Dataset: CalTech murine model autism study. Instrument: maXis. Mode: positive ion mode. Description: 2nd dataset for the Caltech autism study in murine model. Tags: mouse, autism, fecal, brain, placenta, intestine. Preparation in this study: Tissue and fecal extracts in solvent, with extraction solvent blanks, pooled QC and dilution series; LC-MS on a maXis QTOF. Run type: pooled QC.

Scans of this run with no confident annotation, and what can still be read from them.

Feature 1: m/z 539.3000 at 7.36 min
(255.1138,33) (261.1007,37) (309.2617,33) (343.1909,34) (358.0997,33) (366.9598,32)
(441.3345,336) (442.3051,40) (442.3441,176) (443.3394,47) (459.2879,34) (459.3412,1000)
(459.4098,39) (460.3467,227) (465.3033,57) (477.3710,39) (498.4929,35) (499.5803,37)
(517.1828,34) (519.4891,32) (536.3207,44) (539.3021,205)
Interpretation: Composition C27H48NaO7S+; not identified further. A better scan would help confirm this.

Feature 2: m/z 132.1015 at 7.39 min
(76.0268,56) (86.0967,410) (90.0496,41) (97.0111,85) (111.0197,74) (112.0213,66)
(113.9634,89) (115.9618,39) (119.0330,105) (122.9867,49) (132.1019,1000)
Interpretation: Composition C6H14NO2+; not identified further. A better scan would help confirm this.

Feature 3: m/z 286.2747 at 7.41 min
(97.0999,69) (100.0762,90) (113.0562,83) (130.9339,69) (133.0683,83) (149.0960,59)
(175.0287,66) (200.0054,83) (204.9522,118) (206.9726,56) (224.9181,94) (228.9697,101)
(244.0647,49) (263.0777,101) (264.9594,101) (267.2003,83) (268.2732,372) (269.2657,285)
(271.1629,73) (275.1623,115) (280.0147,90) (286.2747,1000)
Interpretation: Composition C17H36NO2+; not identified further. A better scan would help confirm this.

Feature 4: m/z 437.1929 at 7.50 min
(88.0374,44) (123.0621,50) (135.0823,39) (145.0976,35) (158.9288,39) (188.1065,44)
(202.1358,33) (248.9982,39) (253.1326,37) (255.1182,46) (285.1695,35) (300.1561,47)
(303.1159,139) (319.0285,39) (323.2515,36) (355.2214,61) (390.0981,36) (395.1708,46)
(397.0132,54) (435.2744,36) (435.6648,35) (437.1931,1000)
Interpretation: Best ion formula, uncertain: C24H30NaO6+. A better scan would help confirm this.

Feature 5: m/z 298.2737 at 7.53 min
(99.0416,91) (103.0351,84) (107.0890,108) (109.0997,88) (119.0862,145)[C9H11+ loss of C9H25NO2] (124.9893,84)
(129.0554,78) (135.0814,132)[C9H11O+ loss of C9H25NO] (184.0771,105) (186.9228,88) (189.0295,81) (189.1037,74)
(200.0613,105) (204.9542,78) (226.9206,91) (236.0839,95) (241.1352,88) (245.0821,78)
(256.1634,112) (262.2539,88)[C18H32N+ loss of 2 H2O] (267.9900,125) (280.2626,1000)[C18H34NO+ loss of H2O]
Interpretation: Ion C18H36NO2+, likely [M+H]+ of C18H35NO2; structure open. Estimated probability 0.80.
Chance of each structure for C18H35NO2 [M+H]+: 22% Cassine, CC(=O)CCCCCCCCCCC1CCC(O)C(C)N1; 5% Lepadin D, CCCC(O)CCCCC1CCCC2NC(C)C(O)CC12; 73% something else

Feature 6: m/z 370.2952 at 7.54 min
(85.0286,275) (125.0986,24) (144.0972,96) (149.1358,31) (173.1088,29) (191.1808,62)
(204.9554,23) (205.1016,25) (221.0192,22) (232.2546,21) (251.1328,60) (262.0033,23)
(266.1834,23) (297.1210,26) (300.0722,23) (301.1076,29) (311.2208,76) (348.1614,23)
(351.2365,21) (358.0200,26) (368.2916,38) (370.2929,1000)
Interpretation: Mass differences fit C3H9N to 311.2208.

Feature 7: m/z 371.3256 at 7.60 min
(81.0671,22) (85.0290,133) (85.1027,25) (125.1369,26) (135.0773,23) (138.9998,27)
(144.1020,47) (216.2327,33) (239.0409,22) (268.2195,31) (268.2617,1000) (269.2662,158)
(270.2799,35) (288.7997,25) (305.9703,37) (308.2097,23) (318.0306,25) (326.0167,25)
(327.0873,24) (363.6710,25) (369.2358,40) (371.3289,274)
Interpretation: Best ion formula, uncertain: C21H43N2O3+. A better scan would help confirm this.

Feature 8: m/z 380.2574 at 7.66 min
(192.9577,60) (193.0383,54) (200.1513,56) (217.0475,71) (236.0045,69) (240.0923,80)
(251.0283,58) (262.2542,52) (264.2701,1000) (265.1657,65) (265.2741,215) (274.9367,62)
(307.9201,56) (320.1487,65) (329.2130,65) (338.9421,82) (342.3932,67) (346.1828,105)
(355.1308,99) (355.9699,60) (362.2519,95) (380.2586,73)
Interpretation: Best ion formula, uncertain: C18H39NO5P+. Much of the strong signal is not assigned to this ion.

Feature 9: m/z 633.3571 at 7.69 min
(85.0290,24)[C4H5O2+] (95.0832,12) (117.0685,9) (119.0858,13)[C9H11+] (129.0655,9)[C5H9N2O2+] (130.0827,18)
(131.0876,7) (144.1008,24) (145.1044,7) (148.0969,7)[C6H14NO3+] (157.1055,12)[C9H17S+] (169.1010,8)[C13H13+]
(171.1143,7) (173.1310,7) (183.0647,8)[C9H11O4+] (274.1127,14)[C15H18N2OS+•] (411.2527,17) (472.3521,12)
(473.3451,8) (504.3135,10)[C29H46NO4S+ loss of C5H7NO3] (631.3522,15) (633.3564,1000)
Interpretation: Best ion formula, uncertain: C34H53N2O7S+. Estimated probability 0.53.

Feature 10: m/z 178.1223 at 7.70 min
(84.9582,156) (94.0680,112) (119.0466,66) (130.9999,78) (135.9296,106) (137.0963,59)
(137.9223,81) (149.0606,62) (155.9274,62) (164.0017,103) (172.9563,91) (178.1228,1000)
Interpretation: Best ion formula, uncertain: C11H16NO+.

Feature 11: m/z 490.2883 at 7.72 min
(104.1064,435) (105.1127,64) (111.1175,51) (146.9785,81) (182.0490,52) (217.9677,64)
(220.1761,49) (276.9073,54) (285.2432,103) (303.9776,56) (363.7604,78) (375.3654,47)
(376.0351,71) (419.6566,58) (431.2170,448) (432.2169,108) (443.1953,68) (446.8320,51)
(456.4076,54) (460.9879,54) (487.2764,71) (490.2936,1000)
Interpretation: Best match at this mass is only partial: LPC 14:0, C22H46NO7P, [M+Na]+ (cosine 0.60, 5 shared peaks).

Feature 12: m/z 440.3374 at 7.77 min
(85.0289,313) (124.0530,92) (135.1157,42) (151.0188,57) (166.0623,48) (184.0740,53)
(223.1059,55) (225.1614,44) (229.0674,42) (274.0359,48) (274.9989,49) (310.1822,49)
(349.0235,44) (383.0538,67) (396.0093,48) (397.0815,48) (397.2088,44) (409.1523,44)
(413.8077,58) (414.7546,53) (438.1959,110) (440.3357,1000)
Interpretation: Best ion formula, uncertain: C25H46NO5+.

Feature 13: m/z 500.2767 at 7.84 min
(95.0867,32) (98.9870,26) (107.0825,30) (117.0708,54)[C9H9+] (131.0862,55)[C10H11+] (173.0177,35)
(184.0756,69)[C12H10NO+] (199.1415,35) (216.0625,58)[C5H15NO6P+] (285.2202,62)[C20H29O+] (286.2332,34) (328.2660,43)
(343.1934,34) (359.2580,499)[C23H35O3+ loss of C2H8NO4P] (360.2651,48)[C19H39NO3P+ loss of C6H4O4] (438.1938,25) (471.1667,30) (482.2709,218)
(483.2696,78) (490.7573,26) (498.2419,37) (500.2774,1000)[precursor]
Interpretation: Best ion formula, uncertain: C25H43NO7P+. Class: Glycerophospholipids. Estimated probability 0.83.

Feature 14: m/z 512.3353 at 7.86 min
(86.0960,40)[C5H12N+] (104.1082,197) (105.1075,24) (118.0808,23) (124.9978,53) (136.0569,21)
(146.9828,23) (184.0738,507)[C5H15NO4P+] (185.0719,30) (211.0945,21) (221.8742,21) (249.0881,24)[C10H18O5P+]
(258.1142,70) (273.0998,21) (308.9107,21) (362.2610,21) (417.0286,21) (429.7303,21)
(476.0320,21) (483.7652,22) (494.3158,39) (512.3337,1000)[precursor]
Interpretation: Ion C24H51NO8P+, likely [M+H]+ of C24H50NO8P; structure open. Class: Glycerophospholipids. Estimated probability 0.86.

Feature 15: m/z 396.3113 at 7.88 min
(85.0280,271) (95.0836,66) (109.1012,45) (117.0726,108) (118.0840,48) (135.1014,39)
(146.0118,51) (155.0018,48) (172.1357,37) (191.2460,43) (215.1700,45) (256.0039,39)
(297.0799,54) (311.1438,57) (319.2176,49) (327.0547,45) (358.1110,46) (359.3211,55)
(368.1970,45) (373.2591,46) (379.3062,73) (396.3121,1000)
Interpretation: Composition C23H42NO4+; not identified further.

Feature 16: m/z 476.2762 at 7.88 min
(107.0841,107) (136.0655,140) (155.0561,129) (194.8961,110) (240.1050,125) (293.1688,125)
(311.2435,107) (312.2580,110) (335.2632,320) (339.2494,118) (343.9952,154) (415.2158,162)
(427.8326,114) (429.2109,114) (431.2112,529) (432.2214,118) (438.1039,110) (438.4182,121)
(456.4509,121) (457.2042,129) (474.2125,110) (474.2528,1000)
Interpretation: Composition C23H43NO7P+; not identified further. A better scan would help confirm this. Much of the strong signal is not assigned to this ion.

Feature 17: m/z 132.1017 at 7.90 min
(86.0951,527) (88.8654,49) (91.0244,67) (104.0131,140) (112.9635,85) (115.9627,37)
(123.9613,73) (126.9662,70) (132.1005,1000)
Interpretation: Composition C6H14NO2+; not identified further.

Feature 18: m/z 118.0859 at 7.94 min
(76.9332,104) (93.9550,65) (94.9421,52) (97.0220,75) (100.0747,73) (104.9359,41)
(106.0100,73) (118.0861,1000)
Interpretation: Best ion formula, uncertain: C5H12NO2+.

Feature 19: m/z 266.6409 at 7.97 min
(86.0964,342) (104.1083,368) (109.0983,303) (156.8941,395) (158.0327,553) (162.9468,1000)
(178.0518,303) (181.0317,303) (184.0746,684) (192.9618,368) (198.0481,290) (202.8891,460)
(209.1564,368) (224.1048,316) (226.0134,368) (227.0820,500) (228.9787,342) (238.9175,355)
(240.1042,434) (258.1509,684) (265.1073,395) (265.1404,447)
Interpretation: Not annotated.

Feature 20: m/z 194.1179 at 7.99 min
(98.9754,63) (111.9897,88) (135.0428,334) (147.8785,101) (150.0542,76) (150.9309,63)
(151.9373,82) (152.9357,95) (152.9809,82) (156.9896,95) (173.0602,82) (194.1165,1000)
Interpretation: Best ion formula, uncertain: C11H16NO2+. A better scan would help confirm this.

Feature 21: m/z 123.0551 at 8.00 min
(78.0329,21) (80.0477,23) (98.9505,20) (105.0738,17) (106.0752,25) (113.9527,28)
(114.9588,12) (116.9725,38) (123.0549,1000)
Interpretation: Best ion formula, uncertain: C6H7N2O+.

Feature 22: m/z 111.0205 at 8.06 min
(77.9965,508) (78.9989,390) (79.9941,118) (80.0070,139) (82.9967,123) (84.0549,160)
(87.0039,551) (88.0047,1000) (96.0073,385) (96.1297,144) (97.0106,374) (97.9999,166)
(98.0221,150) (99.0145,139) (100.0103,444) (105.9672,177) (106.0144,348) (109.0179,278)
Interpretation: No confident match or formula.
